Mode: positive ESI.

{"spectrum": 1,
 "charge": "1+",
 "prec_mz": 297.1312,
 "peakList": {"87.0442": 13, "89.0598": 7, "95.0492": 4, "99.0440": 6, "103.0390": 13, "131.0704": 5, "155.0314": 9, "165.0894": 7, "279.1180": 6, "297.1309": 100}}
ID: C13H22NaO6+; most likely C13H22O6 as [M+Na]+. No structure assigned. RT 1.8 min.
Fragment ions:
87.0442 C4H7O2+
89.0598 C4H9O2+
95.0492 C6H7O+
99.0440 C5H7O2+
103.0390 C4H7O3+
131.0704 C6H11O3+
155.0314 C5H8NaO4+
165.0894 C8H14NaO2+
297.1309 C13H22NaO6+ precursor

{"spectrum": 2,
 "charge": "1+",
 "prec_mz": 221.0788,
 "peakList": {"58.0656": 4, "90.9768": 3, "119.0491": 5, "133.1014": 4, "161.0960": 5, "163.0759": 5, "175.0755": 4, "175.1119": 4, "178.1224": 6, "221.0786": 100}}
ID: Tentative composition C10H14NaO4+. RT 1.8 min.
Fragment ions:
119.0491 C8H7O+
163.0759 C10H11O2+
221.0786 C10H14NaO4+ precursor

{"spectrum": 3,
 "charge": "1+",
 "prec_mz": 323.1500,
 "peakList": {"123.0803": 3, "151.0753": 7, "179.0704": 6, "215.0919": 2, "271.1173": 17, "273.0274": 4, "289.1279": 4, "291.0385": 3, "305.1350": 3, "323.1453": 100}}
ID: No annotation. RT 1.8 min.

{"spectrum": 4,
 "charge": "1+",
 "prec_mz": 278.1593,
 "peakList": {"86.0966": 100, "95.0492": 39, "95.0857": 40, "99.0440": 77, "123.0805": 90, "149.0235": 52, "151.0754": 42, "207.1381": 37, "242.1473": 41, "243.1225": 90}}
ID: Composition C12H24NO6+; not identified further. This scan alone may not settle the call. RT 1.9 min.
Fragment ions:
95.0492 C6H7O+
95.0857 C7H11+
99.0440 C5H7O2+
123.0805 C8H11O+
149.0235 C8H5O3+
151.0754 C9H11O2+
243.1225 C12H19O5+

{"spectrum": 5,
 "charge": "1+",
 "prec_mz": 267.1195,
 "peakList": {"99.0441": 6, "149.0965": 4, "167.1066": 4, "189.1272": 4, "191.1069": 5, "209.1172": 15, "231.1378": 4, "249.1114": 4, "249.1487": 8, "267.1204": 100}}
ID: C12H20NaO5+; most likely C12H20O5 as [M+Na]+. No structure assigned. RT 1.8 min.
Fragment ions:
99.0441 C5H7O2+
149.0965 C10H13O+
167.1066 C10H15O2+
191.1069 C12H15O2+
209.1172 C12H17O3+
249.1114 C12H18NaO4+
267.1204 C12H20NaO5+ precursor

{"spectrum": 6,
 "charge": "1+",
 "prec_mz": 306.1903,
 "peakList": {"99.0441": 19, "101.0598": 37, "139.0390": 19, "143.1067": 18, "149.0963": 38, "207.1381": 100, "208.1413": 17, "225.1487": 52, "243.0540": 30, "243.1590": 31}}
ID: C14H28NO6+; most likely C14H24O6 as [M+NH4]+. No structure assigned. RT 1.9 min.
Fragment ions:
99.0441 C5H7O2+
101.0598 C5H9O2+
139.0390 C7H7O3+
143.1067 C8H15O2+
149.0963 C10H13O+
207.1381 C13H19O2+
225.1487 C13H21O3+
243.1590 C13H23O4+

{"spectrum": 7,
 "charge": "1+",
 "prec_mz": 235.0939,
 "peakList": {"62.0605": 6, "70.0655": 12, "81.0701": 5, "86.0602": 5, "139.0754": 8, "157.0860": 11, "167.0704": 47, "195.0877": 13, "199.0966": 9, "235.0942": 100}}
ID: Fragments with one fitting formula: 86.0602 C4H8NO+, 81.0701 C6H9+, 70.0655 C4H8N+, 62.0605 C2H8NO+. Often a marker: 70.0655 (proline immonium); isomers are possible. RT 1.6 min.

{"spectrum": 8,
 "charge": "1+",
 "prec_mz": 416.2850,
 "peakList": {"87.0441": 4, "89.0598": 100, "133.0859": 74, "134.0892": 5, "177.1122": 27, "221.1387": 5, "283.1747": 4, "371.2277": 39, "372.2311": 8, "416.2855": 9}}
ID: C18H42NO9+; most likely C18H38O9 as [M+NH4]+. No structure assigned. Likely class: Organooxygen compounds. RT 1.8 min.
Fragment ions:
89.0598 C4H9O2+
133.0859 C6H13O3+
177.1122 C8H17O4+
221.1387 C10H21O5+
371.2277 C16H35O9+
416.2855 C18H42NO9+ precursor
Candidates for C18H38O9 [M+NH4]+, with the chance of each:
41% 3,6,9,12,15,18,21,24-octaoxahexacosan-1-ol, CCOCCOCCOCCOCCOCCOCCOCCOCCO
59% not listed

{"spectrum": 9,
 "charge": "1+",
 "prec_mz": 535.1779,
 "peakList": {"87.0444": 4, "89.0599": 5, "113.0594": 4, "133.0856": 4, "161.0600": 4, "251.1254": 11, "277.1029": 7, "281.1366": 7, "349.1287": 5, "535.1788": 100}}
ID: C24H32NaO12+; most likely C24H32O12 as [M+Na]+. No structure assigned. This scan alone may not settle the call. RT 1.8 min.
Fragment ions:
87.0444 C4H7O2+
89.0599 C4H9O2+
113.0594 C6H9O2+
133.0856 C6H13O3+
161.0600 C10H9O2+
251.1254 C12H20NaO4+
277.1029 C22H13+
281.1366 C13H22NaO5+
349.1287 C18H21O7+
535.1788 C24H32NaO12+ precursor

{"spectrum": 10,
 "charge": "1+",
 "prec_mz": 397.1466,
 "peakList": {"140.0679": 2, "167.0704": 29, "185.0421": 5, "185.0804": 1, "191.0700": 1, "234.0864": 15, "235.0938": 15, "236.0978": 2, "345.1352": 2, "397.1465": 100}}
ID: [M+Na]+ of C17H26O9; a weak lead is Dihydrosyringin, COc1cc(CCCO)cc(OC)c1OC1OC(CO)C(O)C(O)C1O or something close to it. RT 1.7 min.
Fragment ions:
167.0704 C9H11O3+
185.0421 C6H10NaO5+
185.0804 C9H13O4+
191.0700 C11H11O3+
234.0864 C11H15NaO4+•
235.0938 C11H16NaO4+
397.1465 C17H26NaO9+ precursor
Candidates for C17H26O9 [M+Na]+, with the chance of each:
41% Dihydrosyringin, COc1cc(CCCO)cc(OC)c1OC1OC(CO)C(O)C(O)C1O
59% not listed

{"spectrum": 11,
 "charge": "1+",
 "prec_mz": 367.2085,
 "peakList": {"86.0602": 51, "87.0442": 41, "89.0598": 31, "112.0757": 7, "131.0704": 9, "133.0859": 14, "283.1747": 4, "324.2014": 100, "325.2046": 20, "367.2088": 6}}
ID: Losses from the precursor: HNCO to 324.2014. Fragments with one fitting formula: 89.0598 C4H9O2+, 87.0442 C4H7O2+, 86.0602 C4H8NO+. Often a marker: 89.0598 (polyethylene glycol unit); isomers are possible. RT 1.6 min.

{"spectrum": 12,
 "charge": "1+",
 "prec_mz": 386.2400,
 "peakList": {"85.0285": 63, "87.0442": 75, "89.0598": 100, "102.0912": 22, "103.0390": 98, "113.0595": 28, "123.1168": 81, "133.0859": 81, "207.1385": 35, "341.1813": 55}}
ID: Composition C16H36NO9+; not identified further. This scan alone may not settle the call. RT 1.7 min.
Fragment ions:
85.0285 C4H5O2+
87.0442 C4H7O2+
89.0598 C4H9O2+
103.0390 C4H7O3+
113.0595 C6H9O2+
123.1168 C9H15+
133.0859 C6H13O3+
207.1385 C13H19O2+
341.1813 C14H29O9+

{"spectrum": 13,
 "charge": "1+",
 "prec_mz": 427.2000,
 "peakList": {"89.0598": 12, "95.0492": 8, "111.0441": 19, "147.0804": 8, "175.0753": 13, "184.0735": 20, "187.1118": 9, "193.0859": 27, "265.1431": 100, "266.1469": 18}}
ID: Probably not a sample metabolite as such: calcium adduct ion, CaC18H33N3O6+. RT 1.9 min.

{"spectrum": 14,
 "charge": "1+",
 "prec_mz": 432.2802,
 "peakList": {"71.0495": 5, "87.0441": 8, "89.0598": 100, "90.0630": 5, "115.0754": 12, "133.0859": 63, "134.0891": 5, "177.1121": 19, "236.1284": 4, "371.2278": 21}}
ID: Likely Nonaethylene glycol, OCCOCCOCCOCCOCCOCCOCCOCCOCCO (C18H38O10, [M+NH4]+). RT 1.8 min.
Fragment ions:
71.0495 C4H7O+
87.0441 C4H7O2+
89.0598 C4H9O2+ from *CCOCCO
115.0754 C6H11O2+
133.0859 C6H13O3+ from *CCOCCOCCO
177.1121 C8H17O4+ from *CCOCCOCCOCCO
236.1284 C13H18NO3+
371.2278 C16H35O9+ from *OCCOCCOCCOCCOCCOCCOCCOCCO
Candidates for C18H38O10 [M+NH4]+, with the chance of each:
85% Nonaethylene glycol, OCCOCCOCCOCCOCCOCCOCCOCCOCCO
15% not listed

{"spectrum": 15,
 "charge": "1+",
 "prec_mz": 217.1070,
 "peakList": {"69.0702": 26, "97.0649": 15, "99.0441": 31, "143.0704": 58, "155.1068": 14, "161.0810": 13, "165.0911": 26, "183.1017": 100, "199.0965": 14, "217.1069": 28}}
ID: C10H17O5+; most likely C10H16O5 as [M+H]+. No structure assigned. RT 1.7 min.
Fragment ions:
69.0702 C5H9+
97.0649 C6H9O+
99.0441 C5H7O2+
143.0704 C7H11O3+
155.1068 C9H15O2+
161.0810 C7H13O4+
199.0965 C10H15O4+
217.1069 C10H17O5+ precursor

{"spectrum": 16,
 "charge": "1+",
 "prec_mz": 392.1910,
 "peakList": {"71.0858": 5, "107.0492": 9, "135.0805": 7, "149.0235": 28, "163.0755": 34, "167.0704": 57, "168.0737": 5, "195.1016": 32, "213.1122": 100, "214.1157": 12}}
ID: [M+NH4]+ of C17H26O9; a weak lead is Dihydrosyringin, COc1cc(CCCO)cc(OC)c1OC1OC(CO)C(O)C(O)C1O or something close to it. Likely class: Organooxygen compounds. RT 1.7 min.
Fragment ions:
71.0858 C5H11+
107.0492 C7H7O+
135.0805 C9H11O+
149.0235 C8H5O3+
163.0755 C10H11O2+
167.0704 C9H11O3+
195.1016 C11H15O3+
213.1122 C11H17O4+
Candidates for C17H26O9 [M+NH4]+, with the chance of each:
62% Dihydrosyringin, COc1cc(CCCO)cc(OC)c1OC1OC(CO)C(O)C(O)C1O
38% not listed

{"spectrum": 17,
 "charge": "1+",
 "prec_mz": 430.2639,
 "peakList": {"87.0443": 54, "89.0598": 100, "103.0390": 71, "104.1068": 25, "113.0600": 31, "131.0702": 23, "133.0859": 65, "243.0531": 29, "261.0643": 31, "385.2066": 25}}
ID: Tentative composition C18H40NO10+. RT 1.9 min.
Fragment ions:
87.0443 C4H7O2+
89.0598 C4H9O2+
103.0390 C4H7O3+
113.0600 C6H9O2+
131.0702 C6H11O3+
133.0859 C6H13O3+
385.2066 C16H33O10+

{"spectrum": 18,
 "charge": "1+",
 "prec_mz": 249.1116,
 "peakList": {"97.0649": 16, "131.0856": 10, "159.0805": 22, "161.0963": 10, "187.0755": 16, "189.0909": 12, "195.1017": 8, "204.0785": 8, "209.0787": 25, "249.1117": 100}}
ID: C14H17O4+; most likely C14H16O4 as [M+H]+. No structure assigned. RT 1.8 min.
Fragment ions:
97.0649 C6H9O+
131.0856 C10H11+
159.0805 C11H11O+
161.0963 C11H13O+
187.0755 C12H11O2+
189.0909 C12H13O2+
195.1017 C11H15O3+
204.0785 C12H12O3+•
249.1117 C14H17O4+ precursor

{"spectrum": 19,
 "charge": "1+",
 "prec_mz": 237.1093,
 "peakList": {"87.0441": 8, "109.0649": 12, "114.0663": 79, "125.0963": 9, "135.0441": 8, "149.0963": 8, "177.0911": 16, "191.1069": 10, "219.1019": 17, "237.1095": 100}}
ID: Composition C11H18NaO4+; not identified further. Another ion of the same compound would help confirm this. RT 1.8 min.

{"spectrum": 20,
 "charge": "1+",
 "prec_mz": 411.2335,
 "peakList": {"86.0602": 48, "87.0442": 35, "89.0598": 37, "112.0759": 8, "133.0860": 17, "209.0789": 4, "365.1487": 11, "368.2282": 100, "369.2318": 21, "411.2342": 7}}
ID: Losses from the precursor: HNCO to 368.2282. Fragments with one fitting formula: 89.0598 C4H9O2+, 87.0442 C4H7O2+, 86.0602 C4H8NO+. Often a marker: 89.0598 (polyethylene glycol unit); isomers are possible. Formula candidates: C17H35N2O9+, score 0.19. RT 1.7 min.

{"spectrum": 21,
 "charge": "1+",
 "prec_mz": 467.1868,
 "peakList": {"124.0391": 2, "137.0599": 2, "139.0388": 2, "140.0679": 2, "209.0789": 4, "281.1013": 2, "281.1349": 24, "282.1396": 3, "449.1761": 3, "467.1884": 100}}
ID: [M+Na]+ of C21H32O10; a weak lead is dihydrophaseic acid 4-O-glucoside, CC(C=CC1(O)C2(C)COC1(C)CC(OC1OC(CO)C(O)C(O)C1O)C2)=CC(=O)O or something close to it. Likely class: Prenol lipids. Another ion of the same compound would help confirm this. RT 1.9 min.
Fragment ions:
137.0599 C8H9O2+
139.0388 C7H7O3+
209.0789 C9H14NaO4+
281.1349 C13H22NaO5+
449.1761 C21H30NaO9+
467.1884 C21H32NaO10+ precursor

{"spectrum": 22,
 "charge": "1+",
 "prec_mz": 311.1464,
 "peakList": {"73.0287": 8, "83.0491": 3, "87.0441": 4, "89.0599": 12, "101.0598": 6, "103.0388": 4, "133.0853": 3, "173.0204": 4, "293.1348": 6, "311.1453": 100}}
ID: Tentative composition C14H24NaO6+. This scan alone may not settle the call. RT 1.6 min.
Fragment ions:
73.0287 C3H5O2+
83.0491 C5H7O+
87.0441 C4H7O2+
89.0599 C4H9O2+
101.0598 C5H9O2+
103.0388 C4H7O3+
133.0853 C6H13O3+
293.1348 C14H22NaO5+
311.1453 C14H24NaO6+ precursor

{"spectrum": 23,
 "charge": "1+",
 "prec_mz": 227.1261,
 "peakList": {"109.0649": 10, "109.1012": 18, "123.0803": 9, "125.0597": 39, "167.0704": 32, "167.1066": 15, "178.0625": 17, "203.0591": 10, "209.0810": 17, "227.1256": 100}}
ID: Fragments with one fitting formula: 109.1012 C8H13+. RT 1.7 min.

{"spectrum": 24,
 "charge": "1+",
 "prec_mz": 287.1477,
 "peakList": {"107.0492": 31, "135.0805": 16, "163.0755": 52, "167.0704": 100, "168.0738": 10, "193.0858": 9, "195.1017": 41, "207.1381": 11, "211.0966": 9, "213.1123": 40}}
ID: C14H23O6+; most likely C14H22O6 as [M+H]+. No structure assigned. RT 1.8 min.
Fragment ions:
107.0492 C7H7O+
135.0805 C9H11O+
167.0704 C9H11O3+
193.0858 C11H13O3+
195.1017 C11H15O3+
207.1381 C13H19O2+
211.0966 C11H15O4+
213.1123 C11H17O4+
Candidates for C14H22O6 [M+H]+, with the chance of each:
14% COc1cc(CCCO)cc(OC)c1OC(CO)CO
86% not listed

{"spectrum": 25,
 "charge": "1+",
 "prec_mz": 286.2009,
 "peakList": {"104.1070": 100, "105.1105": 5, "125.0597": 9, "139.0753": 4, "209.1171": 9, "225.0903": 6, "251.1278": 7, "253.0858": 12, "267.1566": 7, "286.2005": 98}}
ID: C15H28NO4+; most likely C15H28NO4 as [M]+. No structure assigned. RT 1.6 min.
Fragment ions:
104.1070 C5H14NO+
125.0597 C7H9O2+
139.0753 C8H11O2+
209.1171 C12H17O3+
286.2005 C15H28NO4+ precursor

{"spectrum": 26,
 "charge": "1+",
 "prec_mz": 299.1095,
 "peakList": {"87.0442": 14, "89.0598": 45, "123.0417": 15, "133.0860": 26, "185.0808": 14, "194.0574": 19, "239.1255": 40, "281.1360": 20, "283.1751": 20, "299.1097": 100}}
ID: Fragments with one fitting formula: 89.0598 C4H9O2+, 87.0442 C4H7O2+. Often a marker: 89.0598 (polyethylene glycol unit); isomers are possible. Formula candidates: C12H20NaO7+, score 0.22. RT 1.7 min.

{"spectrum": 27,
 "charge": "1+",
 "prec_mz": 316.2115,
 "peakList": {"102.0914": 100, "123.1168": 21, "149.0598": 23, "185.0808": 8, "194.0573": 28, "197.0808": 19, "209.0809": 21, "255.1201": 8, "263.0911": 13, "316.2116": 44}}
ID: C16H30NO5+; most likely C16H29NO5 as [M+H]+. No structure assigned. This scan alone may not settle the call. RT 1.7 min.
Fragment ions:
102.0914 C5H12NO+
123.1168 C9H15+
149.0598 C9H9O2+
185.0808 C9H13O4+
316.2116 C16H30NO5+ precursor
Candidates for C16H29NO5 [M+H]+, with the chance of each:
40% COC(=O)CCC(=O)OCCN1C(C)(C)CC(O)CC1(C)C
4% C=C(CC(=O)OC)OOCCN1C(C)(C)CC(O)CC1(C)C
56% not listed

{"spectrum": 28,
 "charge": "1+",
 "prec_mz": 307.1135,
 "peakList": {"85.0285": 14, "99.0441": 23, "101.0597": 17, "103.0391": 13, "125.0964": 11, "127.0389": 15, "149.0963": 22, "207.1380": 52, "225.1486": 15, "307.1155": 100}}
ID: Fragments with one fitting formula: 125.0964 C8H13O+, 103.0391 C4H7O3+, 85.0285 C4H5O2+. RT 1.8 min.

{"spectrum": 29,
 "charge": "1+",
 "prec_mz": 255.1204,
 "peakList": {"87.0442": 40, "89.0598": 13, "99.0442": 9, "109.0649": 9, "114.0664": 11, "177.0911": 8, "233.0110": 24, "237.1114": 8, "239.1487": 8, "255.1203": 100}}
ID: C11H20NaO5+; most likely C11H20O5 as [M+Na]+. No structure assigned. This scan alone may not settle the call. RT 1.7 min.
Fragment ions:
87.0442 C4H7O2+
89.0598 C4H9O2+
99.0442 C5H7O2+
109.0649 C7H9O+
177.0911 C11H13O2+
237.1114 C11H18NaO4+
255.1203 C11H20NaO5+ precursor

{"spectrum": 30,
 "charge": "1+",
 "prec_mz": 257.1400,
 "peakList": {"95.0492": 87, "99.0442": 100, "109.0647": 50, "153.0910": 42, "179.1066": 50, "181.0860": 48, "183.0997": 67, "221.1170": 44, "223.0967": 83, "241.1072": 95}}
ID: Unknown. RT 1.6 min.

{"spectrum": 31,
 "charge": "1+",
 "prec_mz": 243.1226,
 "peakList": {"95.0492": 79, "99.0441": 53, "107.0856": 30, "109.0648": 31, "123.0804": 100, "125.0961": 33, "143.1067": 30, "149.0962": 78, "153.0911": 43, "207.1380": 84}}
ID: C12H19O5+; most likely C12H18O5 as [M+H]+. No structure assigned. RT 1.9 min.
Fragment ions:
95.0492 C6H7O+
99.0441 C5H7O2+
107.0856 C8H11+
109.0648 C7H9O+
123.0804 C8H11O+
125.0961 C8H13O+
143.1067 C8H15O2+
149.0962 C10H13O+
153.0911 C9H13O2+

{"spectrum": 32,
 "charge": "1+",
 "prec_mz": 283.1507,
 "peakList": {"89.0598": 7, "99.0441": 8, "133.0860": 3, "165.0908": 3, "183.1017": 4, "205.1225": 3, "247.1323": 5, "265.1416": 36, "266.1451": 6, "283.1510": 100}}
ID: C13H24NaO5+; most likely C13H24O5 as [M+Na]+. No structure assigned. This scan alone may not settle the call. RT 1.8 min.
Fragment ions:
89.0598 C4H9O2+
99.0441 C5H7O2+
133.0860 C6H13O3+
165.0908 C10H13O2+
183.1017 C10H15O3+
205.1225 C13H17O2+
265.1416 C13H22NaO4+
283.1510 C13H24NaO5+ precursor

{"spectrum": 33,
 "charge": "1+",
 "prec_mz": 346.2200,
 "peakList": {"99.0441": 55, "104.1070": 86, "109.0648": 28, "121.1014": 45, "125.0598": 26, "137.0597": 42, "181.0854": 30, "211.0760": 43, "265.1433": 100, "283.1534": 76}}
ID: Tentative composition C17H32NO6+. RT 1.8 min.
Fragment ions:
99.0441 C5H7O2+
109.0648 C7H9O+
121.1014 C9H13+
125.0598 C7H9O2+
137.0597 C8H9O2+
181.0854 C10H13O3+
265.1433 C15H21O4+
283.1534 C15H23O5+

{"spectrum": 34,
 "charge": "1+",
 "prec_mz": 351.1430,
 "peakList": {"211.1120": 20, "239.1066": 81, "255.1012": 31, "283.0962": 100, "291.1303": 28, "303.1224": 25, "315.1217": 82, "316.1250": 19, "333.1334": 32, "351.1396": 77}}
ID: Losses from the precursor: H2O to 333.1334, 2 H2O to 315.1217. RT 1.8 min.

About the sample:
Organism: Homo sapiens
Acquired on: Q Exactive
Time: day 4
Method: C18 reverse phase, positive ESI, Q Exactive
Extract: ethanol-water (9:1)
Material: oral cavity swab
Tags: SEED, untargeted metabolomics, fecal
